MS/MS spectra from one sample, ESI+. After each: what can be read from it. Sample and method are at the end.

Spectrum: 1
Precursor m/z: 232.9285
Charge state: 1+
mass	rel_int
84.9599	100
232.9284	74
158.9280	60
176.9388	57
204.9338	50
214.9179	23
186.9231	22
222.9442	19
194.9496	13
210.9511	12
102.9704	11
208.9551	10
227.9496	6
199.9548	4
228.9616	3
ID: Likely inorganic or metal-containing ion. It comes off at 32 s.

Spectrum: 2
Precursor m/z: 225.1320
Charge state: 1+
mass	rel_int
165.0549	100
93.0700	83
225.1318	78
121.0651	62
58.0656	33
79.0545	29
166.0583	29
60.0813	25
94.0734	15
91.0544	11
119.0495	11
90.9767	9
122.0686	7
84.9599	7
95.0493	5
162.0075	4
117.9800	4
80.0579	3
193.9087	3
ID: The ion is C12H18NO3+. The selected precursor is its M+1 isotope peak. It comes off at 41 s.

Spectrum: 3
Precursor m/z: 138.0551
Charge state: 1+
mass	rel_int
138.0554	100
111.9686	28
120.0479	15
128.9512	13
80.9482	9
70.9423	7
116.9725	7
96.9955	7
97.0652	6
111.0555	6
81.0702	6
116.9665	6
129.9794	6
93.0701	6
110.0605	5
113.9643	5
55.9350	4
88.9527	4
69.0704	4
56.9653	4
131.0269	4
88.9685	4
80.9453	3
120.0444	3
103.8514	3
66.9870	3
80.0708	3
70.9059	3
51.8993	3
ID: Best ion formula, uncertain: C7H8NO2+. It comes off at 39 s.

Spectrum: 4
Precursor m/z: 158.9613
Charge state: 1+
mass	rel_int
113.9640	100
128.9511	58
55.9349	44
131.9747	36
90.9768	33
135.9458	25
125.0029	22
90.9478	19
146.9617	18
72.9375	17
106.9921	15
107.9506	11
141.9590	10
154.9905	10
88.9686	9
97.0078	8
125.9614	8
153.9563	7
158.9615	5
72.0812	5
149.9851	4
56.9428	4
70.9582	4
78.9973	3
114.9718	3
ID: Likely inorganic or metal-containing ion. It comes off at 35 s.

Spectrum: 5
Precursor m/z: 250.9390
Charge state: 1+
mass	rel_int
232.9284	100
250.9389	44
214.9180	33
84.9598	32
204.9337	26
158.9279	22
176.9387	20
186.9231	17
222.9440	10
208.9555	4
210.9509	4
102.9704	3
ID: Likely inorganic or metal-containing ion. It comes off at 32 s.

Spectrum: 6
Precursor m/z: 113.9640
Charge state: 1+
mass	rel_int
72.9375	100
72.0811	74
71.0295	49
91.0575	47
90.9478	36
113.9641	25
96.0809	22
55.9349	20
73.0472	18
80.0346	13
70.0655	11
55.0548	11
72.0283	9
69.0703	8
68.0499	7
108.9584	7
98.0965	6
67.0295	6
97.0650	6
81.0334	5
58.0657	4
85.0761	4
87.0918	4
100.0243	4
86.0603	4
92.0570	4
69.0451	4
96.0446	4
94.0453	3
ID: Likely iron adduct ion: FeC2H4NO+. A better scan would help confirm this. It comes off at 36 s.

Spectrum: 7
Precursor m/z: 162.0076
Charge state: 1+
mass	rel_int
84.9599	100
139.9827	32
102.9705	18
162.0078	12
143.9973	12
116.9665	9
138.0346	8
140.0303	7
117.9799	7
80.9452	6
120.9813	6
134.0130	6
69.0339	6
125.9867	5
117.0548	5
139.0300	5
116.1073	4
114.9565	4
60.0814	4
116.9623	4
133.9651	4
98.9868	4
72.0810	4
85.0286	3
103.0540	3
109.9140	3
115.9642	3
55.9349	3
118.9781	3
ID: Likely inorganic or metal-containing ion. It comes off at 40 s.

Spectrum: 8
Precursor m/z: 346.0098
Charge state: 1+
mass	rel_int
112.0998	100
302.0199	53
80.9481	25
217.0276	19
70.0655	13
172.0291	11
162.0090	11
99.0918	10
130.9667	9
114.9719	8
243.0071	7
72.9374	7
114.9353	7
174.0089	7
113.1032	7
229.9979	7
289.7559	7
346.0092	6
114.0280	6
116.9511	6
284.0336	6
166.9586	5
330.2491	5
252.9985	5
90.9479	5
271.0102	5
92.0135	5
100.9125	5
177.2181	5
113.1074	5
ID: Mass differences fit CO2 to 302.0199. Low-mass fragments fit 99.0918 C5H11N2+, 70.0655 C4H8N+. It comes off at 37 s.

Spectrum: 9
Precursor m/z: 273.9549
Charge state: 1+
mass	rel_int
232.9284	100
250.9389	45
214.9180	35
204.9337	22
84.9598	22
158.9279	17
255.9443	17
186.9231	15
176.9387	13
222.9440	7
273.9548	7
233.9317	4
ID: Likely inorganic or metal-containing ion. It comes off at 33 s.

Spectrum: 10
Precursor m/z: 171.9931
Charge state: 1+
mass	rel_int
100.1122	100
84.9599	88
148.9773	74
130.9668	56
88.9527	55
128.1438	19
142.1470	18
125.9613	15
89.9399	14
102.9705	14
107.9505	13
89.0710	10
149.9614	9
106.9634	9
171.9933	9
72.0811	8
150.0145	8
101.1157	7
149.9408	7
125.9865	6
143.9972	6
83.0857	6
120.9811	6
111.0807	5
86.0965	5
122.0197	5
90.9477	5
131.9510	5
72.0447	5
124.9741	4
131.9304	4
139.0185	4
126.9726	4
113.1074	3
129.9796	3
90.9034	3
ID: Likely inorganic or metal-containing ion. A better scan would help confirm this. It comes off at 32 s.

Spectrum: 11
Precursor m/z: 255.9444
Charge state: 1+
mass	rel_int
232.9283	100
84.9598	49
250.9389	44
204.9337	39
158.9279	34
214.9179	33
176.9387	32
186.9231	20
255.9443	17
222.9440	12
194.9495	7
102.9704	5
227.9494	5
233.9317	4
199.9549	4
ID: Likely inorganic or metal-containing ion. It comes off at 33 s.

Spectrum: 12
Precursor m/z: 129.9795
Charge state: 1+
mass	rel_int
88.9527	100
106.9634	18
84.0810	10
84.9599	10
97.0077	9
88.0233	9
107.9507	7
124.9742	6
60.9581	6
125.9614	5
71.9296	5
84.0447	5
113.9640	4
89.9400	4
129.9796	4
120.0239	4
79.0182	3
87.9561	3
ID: Likely nickel adduct ion: NiC3H6NO+. It comes off at 34 s.

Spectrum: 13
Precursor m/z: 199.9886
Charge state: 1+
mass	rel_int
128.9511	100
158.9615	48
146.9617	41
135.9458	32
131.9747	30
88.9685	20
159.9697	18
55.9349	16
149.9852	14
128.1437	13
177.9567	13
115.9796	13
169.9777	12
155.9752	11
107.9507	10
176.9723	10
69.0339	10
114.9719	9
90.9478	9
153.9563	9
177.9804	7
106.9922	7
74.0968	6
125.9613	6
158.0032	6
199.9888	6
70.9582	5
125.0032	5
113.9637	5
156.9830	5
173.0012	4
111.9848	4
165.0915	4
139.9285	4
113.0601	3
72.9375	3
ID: Likely inorganic or metal-containing ion. It comes off at 37 s.

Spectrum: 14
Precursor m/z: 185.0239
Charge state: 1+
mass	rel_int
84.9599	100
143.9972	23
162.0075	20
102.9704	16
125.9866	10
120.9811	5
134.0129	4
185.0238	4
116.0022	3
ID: Likely calcium adduct ion: CaC5H9N2O3+. It comes off at 33 s.

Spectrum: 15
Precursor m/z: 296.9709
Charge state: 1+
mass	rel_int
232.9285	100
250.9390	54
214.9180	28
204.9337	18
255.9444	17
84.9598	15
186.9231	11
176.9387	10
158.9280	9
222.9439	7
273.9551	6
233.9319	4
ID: Likely inorganic or metal-containing ion. It comes off at 33 s.

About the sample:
MS platform: Q Exactive
Run details: run type: blank
Study: Nicotine Feeding Response Metabolomics
Keywords: nicotine, untargetted metabolomics
